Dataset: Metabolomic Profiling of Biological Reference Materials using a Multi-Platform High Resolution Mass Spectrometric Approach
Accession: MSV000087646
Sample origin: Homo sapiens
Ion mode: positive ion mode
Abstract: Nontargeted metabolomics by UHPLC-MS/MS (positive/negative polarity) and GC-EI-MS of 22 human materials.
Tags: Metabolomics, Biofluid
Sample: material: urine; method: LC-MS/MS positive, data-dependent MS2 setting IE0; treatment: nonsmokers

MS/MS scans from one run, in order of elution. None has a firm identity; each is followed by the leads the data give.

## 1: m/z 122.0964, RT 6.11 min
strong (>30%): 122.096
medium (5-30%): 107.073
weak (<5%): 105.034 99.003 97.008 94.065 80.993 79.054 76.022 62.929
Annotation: Likely formula C8H11N ([M+H]+, ion C8H12N+).

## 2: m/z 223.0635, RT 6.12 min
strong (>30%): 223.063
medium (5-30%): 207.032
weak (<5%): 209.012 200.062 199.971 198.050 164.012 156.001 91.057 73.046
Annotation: Reads as siloxane background ion. Estimated probability 0.95.

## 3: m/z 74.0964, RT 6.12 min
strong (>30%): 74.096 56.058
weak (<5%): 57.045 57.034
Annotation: Ion formula C4H12N+; adduct and structure open.

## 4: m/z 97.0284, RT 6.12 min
strong (>30%): 97.028 [C5H5O2+ precursor]
medium (5-30%): 69.034 [C4H5O+] 55.935
weak (<5%): 79.054 78.997 71.013 [C3H3O2+] 67.054 55.946 55.055 55.018 [C3H3O+]
Annotation: Ion formula probably C5H5O2+. Estimated probability 0.62.
Structure candidates for C5H4O2 [M+H]+, most likely first: 4-Pyrone, O=c1ccocc1 (0.22); Furfural, O=Cc1ccco1 (0.05); not listed (0.73)

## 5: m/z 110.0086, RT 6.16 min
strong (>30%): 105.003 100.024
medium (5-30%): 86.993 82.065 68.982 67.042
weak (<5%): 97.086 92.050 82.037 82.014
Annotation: Probably not a sample metabolite as such: magnesium adduct ion, MgC3H4NO2+. Estimated probability 0.96.

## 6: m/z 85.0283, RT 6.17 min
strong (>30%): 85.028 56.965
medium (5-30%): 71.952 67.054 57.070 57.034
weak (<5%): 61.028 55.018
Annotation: Likely formula C4H4O2 ([M+H]+, ion C4H5O2+).

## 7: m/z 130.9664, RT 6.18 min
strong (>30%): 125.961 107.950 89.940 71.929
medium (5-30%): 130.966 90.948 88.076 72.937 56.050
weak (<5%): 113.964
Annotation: Reads as inorganic or metal-containing ion. Estimated probability 0.80.

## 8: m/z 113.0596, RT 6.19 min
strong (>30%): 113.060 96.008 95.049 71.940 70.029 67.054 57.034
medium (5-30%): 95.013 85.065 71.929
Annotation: Likely formula C6H8O2 ([M+H]+, ion C6H9O2+).

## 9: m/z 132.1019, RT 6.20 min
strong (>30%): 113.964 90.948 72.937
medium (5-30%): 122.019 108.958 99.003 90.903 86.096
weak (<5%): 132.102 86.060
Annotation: Ion formula C6H14NO2+; adduct and structure open. Some main peaks are unassigned, so the spectrum may be mixed.

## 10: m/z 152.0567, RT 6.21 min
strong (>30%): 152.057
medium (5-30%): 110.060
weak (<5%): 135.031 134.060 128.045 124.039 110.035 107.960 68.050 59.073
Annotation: Ion formula C5H6N5O+; adduct and structure open. This scan alone may not settle the call.

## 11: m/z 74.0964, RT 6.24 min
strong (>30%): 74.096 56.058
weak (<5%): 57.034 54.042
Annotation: Ion formula C4H12N+; adduct and structure open.

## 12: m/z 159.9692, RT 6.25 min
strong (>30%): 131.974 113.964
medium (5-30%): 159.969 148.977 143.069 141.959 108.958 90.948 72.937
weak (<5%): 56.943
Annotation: Reads as inorganic or metal-containing ion. Estimated probability 0.80.

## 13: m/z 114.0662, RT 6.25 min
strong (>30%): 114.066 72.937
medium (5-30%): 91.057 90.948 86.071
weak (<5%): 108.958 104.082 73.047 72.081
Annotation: Ion formula probably C4H8N3O+. The call may need more than this one scan.

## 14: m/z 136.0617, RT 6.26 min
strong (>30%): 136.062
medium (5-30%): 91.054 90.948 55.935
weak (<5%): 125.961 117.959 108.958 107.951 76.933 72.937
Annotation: Reads as inorganic or metal-containing ion. Estimated probability 0.80.

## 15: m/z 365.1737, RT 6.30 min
strong (>30%): 365.174 [C15H29N2O6S+ precursor] 185.081 [C9H13O4+]
medium (5-30%): 85.028 [C4H5O2+] 60.081 [C3H10N+]
weak (<5%): 278.142 [C12H24NO4S+] 233.078 217.053 [C9H13O4S+] 144.102 [C7H14NO2+] 130.086 [C6H12NO2+] 83.049 [C5H7O+]
Annotation: Likely formula C15H28N2O6S ([M+H]+, ion C15H29N2O6S+). Estimated probability 0.72.
Structure candidates for C15H28N2O6S [M+H]+, most likely first: CC(SCC(N)C(=O)O)C(C)C(=O)OC(CC(=O)[O-])C[N+](C)(C)C (in silico) (0.12); not listed (0.88)

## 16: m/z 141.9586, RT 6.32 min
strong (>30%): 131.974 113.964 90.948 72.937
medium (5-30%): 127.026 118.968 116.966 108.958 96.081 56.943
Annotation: Reads as inorganic or metal-containing ion. Estimated probability 0.80.

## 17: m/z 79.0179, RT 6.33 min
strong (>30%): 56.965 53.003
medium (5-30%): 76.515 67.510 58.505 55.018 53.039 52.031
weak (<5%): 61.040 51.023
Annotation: Ion formula C5H3O+; adduct and structure open. Possibly formed in the source. Some main peaks are unassigned, so the spectrum may be mixed.

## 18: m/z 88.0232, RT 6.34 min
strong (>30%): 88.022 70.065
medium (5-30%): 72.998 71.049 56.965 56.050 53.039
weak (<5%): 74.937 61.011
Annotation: Small ions: 56.050 C3H6N+. Formula: undetermined. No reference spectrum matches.

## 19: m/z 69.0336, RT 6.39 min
strong (>30%): 69.034 [C4H5O+ precursor]
medium (5-30%): 53.003 [C3HO+]
weak (<5%): 55.018 [C3H3O+] 54.909
Annotation: Ion formula probably C4H5O+. Estimated probability 0.77.
Structure candidates for C4H4O [M+H]+, most likely first: bicyclo[1.1.0]butan-2-one, O=C1C2CC12 (0.14); cyclobutadienol, OC1=CC=C1 (0.09); 5-oxabicyclo[2.1.0]pent-1-ene, C1=C2OC2C1 (0.06); not listed (0.71)

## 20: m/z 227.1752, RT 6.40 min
strong (>30%): 169.134 [C9H17N2O+] 100.076 [C5H10NO+]
medium (5-30%): 227.175 [C12H23N2O2+ precursor]
Annotation: Likely formula C12H22N2O2 ([M+H]+, ion C12H23N2O2+). Estimated probability 0.85.

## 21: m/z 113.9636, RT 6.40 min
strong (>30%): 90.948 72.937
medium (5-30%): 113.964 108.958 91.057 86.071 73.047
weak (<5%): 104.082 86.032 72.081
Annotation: Probably not a sample metabolite as such: iron adduct ion, FeC2H4NO+. Estimated probability 0.97.

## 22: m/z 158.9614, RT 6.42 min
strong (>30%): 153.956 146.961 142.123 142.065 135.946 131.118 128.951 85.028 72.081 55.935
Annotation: Reads as inorganic or metal-containing ion. Estimated probability 0.80.

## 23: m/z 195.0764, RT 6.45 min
strong (>30%): 195.076 [C9H11N2O3+ precursor] 125.071 [C6H9N2O+]
medium (5-30%): 153.066 [C7H9N2O2+]
weak (<5%): 70.065
Annotation: Tentatively O=C(O)CC1NC(=O)C2CCCN2C1=O or a related isomer (C9H12N2O4, [M+H-H2O]+). Estimated probability 0.59.
Structure candidates for C9H12N2O4 [M+H-H2O]+, most likely first: O=C(O)CC1NC(=O)C2CCCN2C1=O (0.59); not listed (0.41)

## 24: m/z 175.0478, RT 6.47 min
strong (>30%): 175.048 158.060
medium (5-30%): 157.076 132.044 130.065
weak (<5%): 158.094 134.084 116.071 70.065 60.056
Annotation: Ion formula probably C7H8N2NaO2+. Another ion of the same compound would help confirm this.

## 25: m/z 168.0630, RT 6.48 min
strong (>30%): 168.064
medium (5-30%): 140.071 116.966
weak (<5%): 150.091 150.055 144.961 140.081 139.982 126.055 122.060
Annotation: Ion formula probably C6H11NNaO3+. Another ion of the same compound would help confirm this.

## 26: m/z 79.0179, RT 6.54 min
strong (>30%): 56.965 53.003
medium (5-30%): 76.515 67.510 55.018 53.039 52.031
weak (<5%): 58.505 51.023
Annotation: Ion formula C5H3O+; adduct and structure open. Another ion of the same compound would help confirm this.

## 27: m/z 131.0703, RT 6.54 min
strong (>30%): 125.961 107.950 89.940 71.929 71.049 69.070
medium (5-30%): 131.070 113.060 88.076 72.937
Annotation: Tentatively Mevalolactone, CC1(O)CCOC(=O)C1 (C6H10O3, [M+H]+).

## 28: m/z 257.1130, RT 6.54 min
strong (>30%): 257.113 [C11H17N2O5+ precursor]
medium (5-30%): 240.086 [C11H14NO5+] 125.071 [C6H9N2O+]
weak (<5%): 193.134 193.098 [C10H13N2O2+] 169.133 [C9H17N2O+] 149.023 [C8H5O3+] 142.098 108.044 [C6H6NO+] 82.065 [C5H8N+]
Annotation: Tentatively 1-(beta-Ribofuranosyl)-1,4-dihydronicotinamide, NC(=O)C1=CN(C2OC(CO)C(O)C2O)C=CC1 (C11H16N2O5, [M+H]+). Estimated probability 0.57.
Structure candidates for C11H16N2O5 [M+H]+, most likely first: 1-(beta-Ribofuranosyl)-1,4-dihydronicotinamide, NC(=O)C1=CN(C2OC(CO)C(O)C2O)C=CC1 (0.57); NC(=O)C1=CN(C2(O)COC(CO)C2O)C=CC1 (0.03); not listed (0.40)

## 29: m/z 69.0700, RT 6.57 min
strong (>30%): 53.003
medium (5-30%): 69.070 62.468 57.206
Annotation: Ion formula probably C5H9+. This scan alone may not settle the call.

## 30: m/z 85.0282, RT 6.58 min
strong (>30%): 85.028 [C4H5O2+ precursor] 57.034 [C3H5O+]
medium (5-30%): 71.952 56.965
weak (<5%): 67.054 57.070
Annotation: Likely formula C4H4O2 ([M+H]+, ion C4H5O2+). Estimated probability 0.88.

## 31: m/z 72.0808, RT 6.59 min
strong (>30%): 72.081 [C4H10N+ precursor] 55.055 [C4H7+]
medium (5-30%): 57.058
weak (<5%): 53.039
Annotation: Ion formula C4H10N+; adduct and structure open. Possibly formed in the source. Estimated probability 1.00.

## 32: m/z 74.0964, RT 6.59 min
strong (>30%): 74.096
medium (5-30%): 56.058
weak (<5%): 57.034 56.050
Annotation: Ion formula C4H12N+; adduct and structure open.

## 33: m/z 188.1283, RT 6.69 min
strong (>30%): 142.123 [C8H16NO+]
medium (5-30%): 188.128 [C9H18NO3+ precursor] 170.082 142.086 [C7H12NO2+] 74.060 [C3H8NO+]
weak (<5%): 134.985 128.105 100.076 [C5H10NO+] 92.079 84.044
Annotation: Tentatively CC(O)C(NC1CCCC1)C(=O)O (C9H17NO3, [M+H]+). Estimated probability 0.61.
Structure candidates for C9H17NO3 [M+H]+, most likely first: CC(O)C(NC1CCCC1)C(=O)O (0.61); 3-methyl-2-(2-oxopropylamino)pentanoic acid, CCC(C)C(NCC(C)=O)C(=O)O (0.08); 4-methyl-2-(2-oxopropylamino)pentanoic acid, CC(=O)CNC(CC(C)C)C(=O)O (0.03); not listed (0.28)

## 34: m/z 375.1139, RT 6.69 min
strong (>30%): 243.072 [C8H11N4O5+ from *n1cnc(C(=O)NC(CC(=O)O)C(=O)O)c1N] 128.045 [C4H6N3O2+]
medium (5-30%): 260.087 [C9H14N3O6+] 225.062 [C8H9N4O4+] 197.067 [C7H9N4O3+] 110.035 [C4H4N3O+]
weak (<5%): 321.082 242.077 206.056
Annotation: Likely Nc1c(C(=O)NC(CC(=O)O)C(=O)O)ncn1C1OC(CO)C(O)C1O (C13H18N4O9, [M+H]+). Class: Purine nucleosides. Estimated probability 0.74.
Structure candidates for C13H18N4O9 [M+H]+, most likely first: Nc1c(C(=O)NC(CC(=O)O)C(=O)O)ncn1C1OC(CO)C(O)C1O (0.74); not listed (0.26)
